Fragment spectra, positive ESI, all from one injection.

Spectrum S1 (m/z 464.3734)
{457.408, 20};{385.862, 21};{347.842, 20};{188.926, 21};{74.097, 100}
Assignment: Ion formula probably C28H50NO4+. Confidence 0.89. Eluted at 181 s. Collision energy 21.

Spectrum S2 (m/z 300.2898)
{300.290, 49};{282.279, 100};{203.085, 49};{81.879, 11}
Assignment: Mass differences fit H2O to 282.279. Ion C18H38NO2+, likely [M+H]+ of C18H37NO2; structure open. Confidence 0.72. Eluted at 187 s. Collision energy 21.

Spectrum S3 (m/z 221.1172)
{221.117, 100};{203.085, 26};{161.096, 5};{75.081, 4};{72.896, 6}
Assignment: Mass differences fit C2H4O2 to 161.096. Ion formula C13H17O3+; adduct and structure open. This scan alone may not settle the call. Eluted at 186 s. Collision energy 21.

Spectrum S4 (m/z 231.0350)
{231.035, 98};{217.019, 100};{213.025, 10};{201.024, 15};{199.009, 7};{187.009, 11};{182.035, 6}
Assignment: Likely metal adduct ion. Confidence 0.51. Eluted at 183 s. Collision energy 21.

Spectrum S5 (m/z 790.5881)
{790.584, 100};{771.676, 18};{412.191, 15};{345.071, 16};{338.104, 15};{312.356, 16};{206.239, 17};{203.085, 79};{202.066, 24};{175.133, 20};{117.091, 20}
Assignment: Ion formula C39H84NO14+; adduct and structure open. Likely class: Organooxygen compounds. This scan alone may not settle the call. Confidence 0.92. Eluted at 187 s. Collision energy 21.

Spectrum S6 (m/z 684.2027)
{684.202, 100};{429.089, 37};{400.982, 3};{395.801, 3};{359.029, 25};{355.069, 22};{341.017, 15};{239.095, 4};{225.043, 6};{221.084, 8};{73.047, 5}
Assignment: Likely siloxane background ion. Confidence 0.95. Eluted at 184 s. Collision energy 21.

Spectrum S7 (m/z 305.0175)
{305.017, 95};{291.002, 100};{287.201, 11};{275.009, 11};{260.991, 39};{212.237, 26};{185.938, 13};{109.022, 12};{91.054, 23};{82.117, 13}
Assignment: Candidate ion formulas, none certain: C7H13O11S+ (score 0.27, explains 49%). The spectrum may be mixed. Eluted at 183 s. Collision energy 21.

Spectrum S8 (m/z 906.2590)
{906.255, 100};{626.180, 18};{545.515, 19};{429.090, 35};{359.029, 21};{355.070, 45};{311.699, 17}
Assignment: Likely siloxane background ion. This scan alone may not settle the call. Confidence 0.93. Eluted at 187 s. Collision energy 21.

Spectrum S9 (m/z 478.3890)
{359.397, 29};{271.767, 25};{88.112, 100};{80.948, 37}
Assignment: Ion formula probably C29H52NO4+. Likely class: Steroids and steroid derivatives. Confidence 0.86. Eluted at 187 s. Collision energy 21.

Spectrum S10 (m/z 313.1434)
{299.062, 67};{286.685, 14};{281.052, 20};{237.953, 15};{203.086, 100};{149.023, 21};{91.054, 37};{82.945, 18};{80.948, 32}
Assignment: No annotation. Eluted at 186 s. Collision energy 21.

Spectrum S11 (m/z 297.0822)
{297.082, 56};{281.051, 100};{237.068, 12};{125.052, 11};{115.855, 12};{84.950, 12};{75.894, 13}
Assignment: Likely siloxane background ion. This scan alone may not settle the call. Confidence 0.93. Eluted at 182 s. Collision energy 21.

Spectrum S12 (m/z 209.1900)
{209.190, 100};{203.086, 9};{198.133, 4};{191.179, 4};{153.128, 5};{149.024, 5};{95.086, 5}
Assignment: Mass differences fit H2O to 191.179, C4H8 to 153.128. Assigned ions: 191.179 C14H23+, 153.128 C10H17O+, 95.086 C7H11+. Ion formula probably C14H25O+. The spectrum may be mixed. Eluted at 181 s. Collision energy 21.

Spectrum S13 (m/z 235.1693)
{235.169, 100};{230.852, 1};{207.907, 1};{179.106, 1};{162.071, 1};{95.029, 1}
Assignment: Mass differences fit C4H8 to 179.106. Ion C15H23O2+, likely [M+H]+ of C15H22O2; structure open. Eluted at 185 s. Collision energy 21.

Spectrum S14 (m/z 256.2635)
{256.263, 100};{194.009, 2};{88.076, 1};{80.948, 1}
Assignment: Ion formula C16H34NO+; adduct and structure open. This scan alone may not settle the call. Eluted at 185 s. Collision energy 21.

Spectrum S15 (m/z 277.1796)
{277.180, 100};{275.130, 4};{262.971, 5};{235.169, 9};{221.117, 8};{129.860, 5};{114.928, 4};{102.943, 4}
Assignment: Mass differences fit C2H2O to 235.169, C4H8 to 221.117. Fragments: 235.169 C15H23O2+, 221.117 C13H17O3+. Ion formula probably C17H25O3+. Eluted at 186 s. Collision energy 21.

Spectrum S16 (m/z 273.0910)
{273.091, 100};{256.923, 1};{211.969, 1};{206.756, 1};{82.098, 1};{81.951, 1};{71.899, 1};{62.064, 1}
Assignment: Ion formula probably C19H13O2+. This scan alone may not settle the call. Eluted at 180 s. Collision energy 21.

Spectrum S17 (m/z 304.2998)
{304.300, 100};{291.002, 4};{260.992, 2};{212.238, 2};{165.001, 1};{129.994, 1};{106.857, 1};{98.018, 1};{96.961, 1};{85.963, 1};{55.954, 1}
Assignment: Ion formula probably C21H38N+. Eluted at 184 s. Collision energy 21.

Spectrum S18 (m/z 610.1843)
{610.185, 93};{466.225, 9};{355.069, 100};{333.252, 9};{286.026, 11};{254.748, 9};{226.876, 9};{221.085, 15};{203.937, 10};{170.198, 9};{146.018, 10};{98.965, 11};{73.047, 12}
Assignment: Likely siloxane background ion. This scan alone may not settle the call. Confidence 0.93. Eluted at 186 s. Collision energy 21.

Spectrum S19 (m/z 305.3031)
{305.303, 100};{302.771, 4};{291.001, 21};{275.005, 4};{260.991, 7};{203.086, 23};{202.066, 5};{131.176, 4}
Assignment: Ion formula probably C21H38N+. What was isolated is the M+1 isotope of that ion. Eluted at 185 s. Collision energy 21.

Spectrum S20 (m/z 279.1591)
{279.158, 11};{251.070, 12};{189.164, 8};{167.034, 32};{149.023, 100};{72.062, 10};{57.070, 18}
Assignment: Assigned ions: 167.034 C8H7O4+, 149.023 C8H5O3+. Tentatively MEHP, CCCCC(CC)COC(=O)c1ccccc1C(=O)O (C16H22O4, [M+H]+). Likely class: Benzene and substituted derivatives. Confidence 0.65. Eluted at 180 s. Collision energy 21.
Candidates for C16H22O4 [M+H]+, with the chance of each: 0.65 MEHP, CCCCC(CC)COC(=O)c1ccccc1C(=O)O | 0.04 Octyl hydrogen phthalate, CCCCCCCCOC(=O)c1ccccc1C(=O)O | 0.31 other

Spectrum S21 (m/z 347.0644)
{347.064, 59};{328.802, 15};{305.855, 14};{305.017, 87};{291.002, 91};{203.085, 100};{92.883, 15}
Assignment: Mass differences fit C3H6 to 305.017, C4H8 to 291.002. Candidate ion formulas, none certain: C18H20BrO2+ (score 0.27, explains 71%). Eluted at 184 s. Collision energy 21.

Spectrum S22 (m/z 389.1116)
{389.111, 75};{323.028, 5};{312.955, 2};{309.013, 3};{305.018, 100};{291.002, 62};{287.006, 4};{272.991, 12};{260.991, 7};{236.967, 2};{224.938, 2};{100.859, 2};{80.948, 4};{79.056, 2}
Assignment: Likely metal adduct ion. Confidence 0.75. Eluted at 182 s. Collision energy 21.

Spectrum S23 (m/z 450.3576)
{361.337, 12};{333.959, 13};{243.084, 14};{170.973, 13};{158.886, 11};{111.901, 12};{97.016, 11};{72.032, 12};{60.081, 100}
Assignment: Ion formula probably C27H48NO4+. Confidence 0.68. Eluted at 181 s. Collision energy 21.

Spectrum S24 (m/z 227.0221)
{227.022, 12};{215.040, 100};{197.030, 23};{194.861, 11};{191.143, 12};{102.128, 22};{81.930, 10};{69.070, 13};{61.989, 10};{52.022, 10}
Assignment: No annotation. The spectrum may be mixed. Eluted at 180 s. Collision energy 21.

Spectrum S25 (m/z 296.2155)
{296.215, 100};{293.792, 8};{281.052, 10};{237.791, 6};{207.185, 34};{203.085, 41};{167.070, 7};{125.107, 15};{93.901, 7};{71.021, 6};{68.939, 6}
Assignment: No confident match or formula. Eluted at 186 s. Collision energy 21.

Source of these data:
Sample origin: Homo sapiens; human cytomegalovirus
Acquired on: Thermo Orbitrap Exploris 240
Run details: method: positive mode, reversed phase C18; material: cultured primary fibroblast cells; treatment: HCMV infection with phosphonoacetic acid; dose: 100 ug/mL; strain: primary human foreskin fibroblasts (HFF); time: 72 hours post infection
Study: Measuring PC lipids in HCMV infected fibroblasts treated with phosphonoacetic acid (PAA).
